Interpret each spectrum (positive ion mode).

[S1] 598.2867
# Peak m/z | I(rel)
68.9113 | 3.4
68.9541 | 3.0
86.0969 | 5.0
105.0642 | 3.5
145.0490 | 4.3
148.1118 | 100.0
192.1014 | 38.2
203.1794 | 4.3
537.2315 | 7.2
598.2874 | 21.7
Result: Ranked ion formulas (unconfirmed): C29H44NO12+ (score 0.57, explains 82%). The first would be C29H40O12 as [M+NH4]+. If C29H44NO12+: fragment formulas: 537.2315 C27H37O11+, 203.1794 C15H23+, 192.1014 C11H14NO2+, 145.0490 C6H9O4+. It comes off at 4.5 min.

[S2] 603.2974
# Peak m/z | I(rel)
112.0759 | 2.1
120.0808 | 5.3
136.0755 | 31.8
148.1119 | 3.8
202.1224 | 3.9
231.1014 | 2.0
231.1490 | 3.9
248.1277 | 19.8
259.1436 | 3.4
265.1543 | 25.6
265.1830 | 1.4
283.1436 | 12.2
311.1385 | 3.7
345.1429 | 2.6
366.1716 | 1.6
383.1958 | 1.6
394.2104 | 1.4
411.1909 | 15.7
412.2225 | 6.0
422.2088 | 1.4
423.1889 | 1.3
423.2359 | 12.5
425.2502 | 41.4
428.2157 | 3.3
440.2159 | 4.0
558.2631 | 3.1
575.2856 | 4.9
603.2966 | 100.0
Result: Mass differences fit C6H12O6 to 423.2359. Low-mass fragments fit 148.1119 C10H14N+, 120.0808 C8H10N+, 112.0759 C6H10NO+. It comes off at 4.6 min.

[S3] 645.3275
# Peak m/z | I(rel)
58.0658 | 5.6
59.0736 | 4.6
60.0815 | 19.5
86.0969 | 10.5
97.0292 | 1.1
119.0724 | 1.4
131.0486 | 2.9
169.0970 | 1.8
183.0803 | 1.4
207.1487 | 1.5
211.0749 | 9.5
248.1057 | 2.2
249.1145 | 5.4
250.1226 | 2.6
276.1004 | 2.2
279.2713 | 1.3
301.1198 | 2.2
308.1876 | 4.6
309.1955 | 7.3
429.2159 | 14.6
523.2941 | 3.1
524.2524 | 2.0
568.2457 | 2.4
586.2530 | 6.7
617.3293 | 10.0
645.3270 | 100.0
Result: Mass differences fit C3H9N to 586.2530. Low-mass fragments fit 97.0292 C5H5O2+, 86.0969 C5H12N+, 60.0815 C3H10N+, 58.0658 C3H8N+. Commonly read as 86.0969 (leucine or isoleucine immonium), though other structures fit. It comes off at 4.5 min.

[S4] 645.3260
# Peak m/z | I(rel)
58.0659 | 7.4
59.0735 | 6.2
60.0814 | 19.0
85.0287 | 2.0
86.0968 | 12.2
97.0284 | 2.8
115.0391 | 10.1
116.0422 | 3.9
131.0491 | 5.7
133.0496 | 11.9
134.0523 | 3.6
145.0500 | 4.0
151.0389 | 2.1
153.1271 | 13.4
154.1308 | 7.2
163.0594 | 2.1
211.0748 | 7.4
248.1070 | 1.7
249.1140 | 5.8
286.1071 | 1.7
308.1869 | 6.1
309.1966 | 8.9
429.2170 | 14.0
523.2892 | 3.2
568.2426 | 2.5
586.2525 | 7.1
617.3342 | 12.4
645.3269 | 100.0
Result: Mass differences fit C3H9N to 586.2525. Low-mass fragments fit 115.0391 C5H7O3+, 86.0968 C5H12N+, 85.0287 C4H5O2+, 60.0814 C3H10N+, 58.0659 C3H8N+. Commonly read as 86.0968 (leucine or isoleucine immonium), though other structures fit. It comes off at 4.6 min.

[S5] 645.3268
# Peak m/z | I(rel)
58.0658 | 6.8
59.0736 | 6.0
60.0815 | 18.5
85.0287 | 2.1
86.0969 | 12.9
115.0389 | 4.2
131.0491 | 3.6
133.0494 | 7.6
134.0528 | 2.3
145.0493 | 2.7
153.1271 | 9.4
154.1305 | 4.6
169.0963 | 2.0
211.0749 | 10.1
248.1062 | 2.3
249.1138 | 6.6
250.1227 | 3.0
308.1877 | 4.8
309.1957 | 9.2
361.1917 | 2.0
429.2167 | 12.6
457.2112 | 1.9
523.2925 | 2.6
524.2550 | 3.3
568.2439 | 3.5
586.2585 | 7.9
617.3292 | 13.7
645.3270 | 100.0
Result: Low-mass fragments fit 115.0389 C5H7O3+, 86.0969 C5H12N+, 85.0287 C4H5O2+, 60.0815 C3H10N+, 58.0658 C3H8N+. Commonly read as 86.0969 (leucine or isoleucine immonium), though other structures fit. It comes off at 4.5 min.

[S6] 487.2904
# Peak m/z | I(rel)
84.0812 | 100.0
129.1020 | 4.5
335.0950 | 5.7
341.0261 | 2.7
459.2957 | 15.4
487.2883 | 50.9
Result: Mass differences fit CO to 459.2957. Low-mass fragments fit 84.0812 C5H10N+. Commonly read as 84.0812 (lysine or pipecolate immonium), though other structures fit. It comes off at 4.5 min.

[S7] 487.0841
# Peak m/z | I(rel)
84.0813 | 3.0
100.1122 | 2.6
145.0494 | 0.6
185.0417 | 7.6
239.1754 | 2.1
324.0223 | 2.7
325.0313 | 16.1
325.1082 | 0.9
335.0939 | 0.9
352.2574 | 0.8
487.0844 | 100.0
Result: Ranked ion formulas (unconfirmed): C19H23N2O9S2+ (score 0.09, explains 95%). Mass differences fit C6H10O5 to 325.0313. Low-mass fragments fit 100.1122 C6H14N+, 84.0813 C5H10N+. Commonly read as 84.0813 (lysine or pipecolate immonium), though other structures fit. It comes off at 4.5 min.

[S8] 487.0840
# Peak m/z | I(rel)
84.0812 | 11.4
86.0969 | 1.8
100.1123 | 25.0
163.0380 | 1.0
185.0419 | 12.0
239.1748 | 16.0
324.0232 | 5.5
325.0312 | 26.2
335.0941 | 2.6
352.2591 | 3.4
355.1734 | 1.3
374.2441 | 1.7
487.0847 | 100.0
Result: Ranked ion formulas (unconfirmed): C19H23N2O9S2+ (score 0.10, explains 83%). Mass differences fit C6H10O5 to 325.0312. Low-mass fragments fit 100.1123 C6H14N+, 86.0969 C5H12N+, 84.0812 C5H10N+. Commonly read as 84.0812 (lysine or pipecolate immonium), though other structures fit. It comes off at 4.6 min.

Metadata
Organism: Ceanothus americanus
Instrument: Orbitrap Fusion
Study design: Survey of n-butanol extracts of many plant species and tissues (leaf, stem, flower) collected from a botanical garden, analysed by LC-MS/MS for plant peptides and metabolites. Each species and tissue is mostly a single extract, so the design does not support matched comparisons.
Setting: botanical garden, adult live plants
Material: stem
Project: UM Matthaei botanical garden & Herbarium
Keywords: Plant peptides
Repository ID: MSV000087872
